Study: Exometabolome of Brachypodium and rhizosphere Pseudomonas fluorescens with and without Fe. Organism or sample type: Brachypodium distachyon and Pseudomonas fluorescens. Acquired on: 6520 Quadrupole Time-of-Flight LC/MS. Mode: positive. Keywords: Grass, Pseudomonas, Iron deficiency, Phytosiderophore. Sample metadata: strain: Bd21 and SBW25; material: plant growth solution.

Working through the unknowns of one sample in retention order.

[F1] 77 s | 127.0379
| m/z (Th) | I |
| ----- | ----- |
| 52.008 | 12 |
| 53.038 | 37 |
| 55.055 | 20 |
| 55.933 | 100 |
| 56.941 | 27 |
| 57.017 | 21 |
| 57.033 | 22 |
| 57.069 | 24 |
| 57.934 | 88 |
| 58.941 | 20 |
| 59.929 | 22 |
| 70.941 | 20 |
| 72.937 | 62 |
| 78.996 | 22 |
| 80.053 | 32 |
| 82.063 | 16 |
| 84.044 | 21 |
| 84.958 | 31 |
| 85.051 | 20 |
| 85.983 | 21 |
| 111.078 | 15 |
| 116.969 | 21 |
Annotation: Tentative composition C6H7O3+. Some main peaks are unassigned, so the spectrum may be mixed.

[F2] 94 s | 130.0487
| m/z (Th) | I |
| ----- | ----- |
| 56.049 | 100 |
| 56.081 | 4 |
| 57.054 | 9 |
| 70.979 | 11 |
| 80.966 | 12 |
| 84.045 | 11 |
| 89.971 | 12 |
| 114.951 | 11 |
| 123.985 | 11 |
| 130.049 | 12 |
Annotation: C5H8NO3+; most likely C5H7NO3 as [M+H]+. No structure assigned. Class: Carboxylic acids and derivatives.
Peak formulas, by exact mass: 130.049 C5H8NO3+ precursor; 56.049 C3H6N+ (loss of C2H2O3)
Ranked candidates for C5H7NO3 [M+H]+: Pyroglutamic acid, O=C1CCC(C(=O)O)N1: 0.24; 4-Oxoproline, O=C1CNC(C(=O)O)C1: 0.07; something else: 0.69

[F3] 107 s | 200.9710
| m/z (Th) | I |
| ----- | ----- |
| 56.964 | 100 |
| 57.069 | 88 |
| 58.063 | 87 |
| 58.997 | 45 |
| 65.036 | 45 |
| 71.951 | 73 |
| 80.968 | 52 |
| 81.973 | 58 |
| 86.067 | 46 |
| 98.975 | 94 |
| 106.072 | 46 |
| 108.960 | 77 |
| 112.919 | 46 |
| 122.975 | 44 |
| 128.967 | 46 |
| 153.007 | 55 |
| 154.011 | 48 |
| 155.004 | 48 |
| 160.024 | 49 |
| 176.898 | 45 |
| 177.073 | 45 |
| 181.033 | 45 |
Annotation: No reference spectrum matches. No formula scored well.

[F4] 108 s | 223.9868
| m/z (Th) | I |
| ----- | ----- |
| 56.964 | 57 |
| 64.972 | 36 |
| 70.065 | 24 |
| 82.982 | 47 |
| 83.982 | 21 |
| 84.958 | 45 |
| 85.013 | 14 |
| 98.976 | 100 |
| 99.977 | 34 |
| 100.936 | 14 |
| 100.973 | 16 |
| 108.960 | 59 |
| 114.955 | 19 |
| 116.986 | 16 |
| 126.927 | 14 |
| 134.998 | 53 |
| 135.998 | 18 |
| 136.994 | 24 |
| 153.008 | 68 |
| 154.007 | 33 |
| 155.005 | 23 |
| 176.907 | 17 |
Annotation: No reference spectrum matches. No formula scored well.

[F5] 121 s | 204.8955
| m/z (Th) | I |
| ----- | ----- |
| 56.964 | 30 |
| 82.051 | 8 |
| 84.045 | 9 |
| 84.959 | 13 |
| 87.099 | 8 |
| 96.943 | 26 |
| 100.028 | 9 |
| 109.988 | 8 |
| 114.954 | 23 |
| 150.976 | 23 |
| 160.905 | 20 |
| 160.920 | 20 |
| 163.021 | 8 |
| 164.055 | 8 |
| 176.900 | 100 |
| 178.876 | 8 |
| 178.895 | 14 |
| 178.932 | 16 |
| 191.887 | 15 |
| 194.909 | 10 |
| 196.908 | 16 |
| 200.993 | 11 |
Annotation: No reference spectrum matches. No formula scored well. Mass differences fit CO to 176.900, CO2 to 160.905.

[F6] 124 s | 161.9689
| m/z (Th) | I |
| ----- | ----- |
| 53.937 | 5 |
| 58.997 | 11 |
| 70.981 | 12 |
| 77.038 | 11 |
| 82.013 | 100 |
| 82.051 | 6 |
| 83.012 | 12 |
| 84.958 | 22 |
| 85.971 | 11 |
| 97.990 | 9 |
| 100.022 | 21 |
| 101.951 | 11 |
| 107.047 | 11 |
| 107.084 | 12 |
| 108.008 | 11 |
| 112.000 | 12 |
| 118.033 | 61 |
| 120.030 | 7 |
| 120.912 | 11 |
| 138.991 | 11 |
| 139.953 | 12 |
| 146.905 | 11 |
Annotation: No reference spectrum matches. No formula scored well. Mass differences fit SO3 to 82.013. Fragments with one fitting formula: 83.012 C4H3O2+.

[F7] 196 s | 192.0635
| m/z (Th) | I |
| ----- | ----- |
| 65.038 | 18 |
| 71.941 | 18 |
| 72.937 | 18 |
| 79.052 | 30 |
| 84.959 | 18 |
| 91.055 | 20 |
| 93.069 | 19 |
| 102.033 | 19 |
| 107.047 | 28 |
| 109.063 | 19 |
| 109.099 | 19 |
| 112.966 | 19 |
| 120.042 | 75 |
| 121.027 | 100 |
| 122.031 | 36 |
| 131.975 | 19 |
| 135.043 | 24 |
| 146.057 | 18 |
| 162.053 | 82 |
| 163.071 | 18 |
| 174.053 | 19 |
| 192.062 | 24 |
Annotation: C10H10NO3+; most likely C10H9NO3 as [M+H]+. No structure assigned. Some main peaks are unassigned, so the spectrum may be mixed.

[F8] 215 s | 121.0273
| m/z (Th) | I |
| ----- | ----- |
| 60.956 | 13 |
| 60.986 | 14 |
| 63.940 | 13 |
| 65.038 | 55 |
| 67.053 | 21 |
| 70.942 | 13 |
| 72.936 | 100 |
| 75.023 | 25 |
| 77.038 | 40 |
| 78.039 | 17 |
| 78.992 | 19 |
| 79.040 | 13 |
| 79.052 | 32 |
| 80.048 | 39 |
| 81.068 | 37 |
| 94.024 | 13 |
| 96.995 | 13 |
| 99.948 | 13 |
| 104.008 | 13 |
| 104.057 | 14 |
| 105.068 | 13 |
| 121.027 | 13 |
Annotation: C7H5O2+; most likely C7H4O2 as [M+H]+. No structure assigned. Some main peaks are unassigned, so the spectrum may be mixed.

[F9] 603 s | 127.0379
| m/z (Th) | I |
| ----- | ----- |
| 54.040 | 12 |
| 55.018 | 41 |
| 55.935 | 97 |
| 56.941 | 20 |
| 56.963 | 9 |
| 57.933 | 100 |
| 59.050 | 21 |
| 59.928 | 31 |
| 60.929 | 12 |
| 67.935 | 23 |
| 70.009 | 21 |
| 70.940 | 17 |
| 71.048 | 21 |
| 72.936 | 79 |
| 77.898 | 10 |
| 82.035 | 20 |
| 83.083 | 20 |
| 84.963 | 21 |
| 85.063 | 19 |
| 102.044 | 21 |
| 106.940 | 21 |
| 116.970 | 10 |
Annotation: Tentative composition C6H7O3+. Some main peaks are unassigned, so the spectrum may be mixed.

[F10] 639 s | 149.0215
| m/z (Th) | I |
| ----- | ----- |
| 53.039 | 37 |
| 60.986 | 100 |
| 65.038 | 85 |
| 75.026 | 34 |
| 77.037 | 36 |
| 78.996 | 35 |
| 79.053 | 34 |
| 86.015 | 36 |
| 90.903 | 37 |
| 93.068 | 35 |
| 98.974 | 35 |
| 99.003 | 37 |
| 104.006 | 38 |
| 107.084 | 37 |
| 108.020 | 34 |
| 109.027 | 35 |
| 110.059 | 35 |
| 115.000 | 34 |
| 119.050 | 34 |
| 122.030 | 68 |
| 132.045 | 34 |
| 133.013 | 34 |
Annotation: Tentative composition C8H5O3+. A better scan would help confirm this. Some main peaks are unassigned, so the spectrum may be mixed.

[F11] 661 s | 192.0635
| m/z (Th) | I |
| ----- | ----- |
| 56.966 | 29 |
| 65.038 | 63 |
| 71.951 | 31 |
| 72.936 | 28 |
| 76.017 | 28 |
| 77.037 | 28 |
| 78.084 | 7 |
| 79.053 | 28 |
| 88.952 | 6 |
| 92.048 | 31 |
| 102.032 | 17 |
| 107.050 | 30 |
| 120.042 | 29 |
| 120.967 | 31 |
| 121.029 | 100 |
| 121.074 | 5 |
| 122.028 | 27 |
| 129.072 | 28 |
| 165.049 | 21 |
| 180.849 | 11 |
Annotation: Tentative composition C10H10NO3+. A better scan would help confirm this.

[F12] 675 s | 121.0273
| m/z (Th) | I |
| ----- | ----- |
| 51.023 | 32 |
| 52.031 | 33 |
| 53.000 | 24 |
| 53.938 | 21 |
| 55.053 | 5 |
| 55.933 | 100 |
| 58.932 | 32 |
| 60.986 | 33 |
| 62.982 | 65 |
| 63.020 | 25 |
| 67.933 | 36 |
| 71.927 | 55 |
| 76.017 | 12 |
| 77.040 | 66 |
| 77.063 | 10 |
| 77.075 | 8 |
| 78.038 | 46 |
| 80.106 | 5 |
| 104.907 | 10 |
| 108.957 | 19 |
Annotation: Tentative composition C7H5O2+. A better scan would help confirm this. Some main peaks are unassigned, so the spectrum may be mixed.

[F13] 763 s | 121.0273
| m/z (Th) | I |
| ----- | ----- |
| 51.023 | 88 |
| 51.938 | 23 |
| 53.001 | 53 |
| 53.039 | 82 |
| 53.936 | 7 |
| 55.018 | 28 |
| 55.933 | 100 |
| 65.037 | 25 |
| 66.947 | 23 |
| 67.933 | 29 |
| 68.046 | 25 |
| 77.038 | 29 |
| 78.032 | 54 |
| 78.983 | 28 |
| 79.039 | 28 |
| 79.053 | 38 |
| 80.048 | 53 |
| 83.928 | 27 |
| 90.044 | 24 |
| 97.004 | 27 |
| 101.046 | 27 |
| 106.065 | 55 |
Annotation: C7H5O2+; most likely C7H4O2 as [M+H]+. No structure assigned. Some main peaks are unassigned, so the spectrum may be mixed.

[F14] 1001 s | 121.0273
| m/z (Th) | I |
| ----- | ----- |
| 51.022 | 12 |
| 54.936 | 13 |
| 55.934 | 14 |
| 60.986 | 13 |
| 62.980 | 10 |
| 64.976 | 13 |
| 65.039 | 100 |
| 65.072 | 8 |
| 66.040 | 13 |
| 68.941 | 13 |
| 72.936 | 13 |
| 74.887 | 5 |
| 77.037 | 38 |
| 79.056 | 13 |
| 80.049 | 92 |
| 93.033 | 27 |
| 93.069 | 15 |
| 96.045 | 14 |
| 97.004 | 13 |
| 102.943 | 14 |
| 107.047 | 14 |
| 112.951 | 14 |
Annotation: C7H5O2+; most likely C7H4O2 as [M+H]+. No structure assigned. Some main peaks are unassigned, so the spectrum may be mixed.

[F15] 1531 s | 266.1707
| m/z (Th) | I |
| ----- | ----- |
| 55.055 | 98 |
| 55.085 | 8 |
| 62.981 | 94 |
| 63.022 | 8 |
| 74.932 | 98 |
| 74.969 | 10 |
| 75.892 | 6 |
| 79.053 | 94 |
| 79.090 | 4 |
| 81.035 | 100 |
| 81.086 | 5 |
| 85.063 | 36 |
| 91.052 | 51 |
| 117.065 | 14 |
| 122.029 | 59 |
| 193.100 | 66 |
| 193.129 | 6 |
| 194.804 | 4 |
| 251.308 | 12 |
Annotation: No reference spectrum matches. No formula scored well. Fragments with one fitting formula: 55.055 C4H7+.
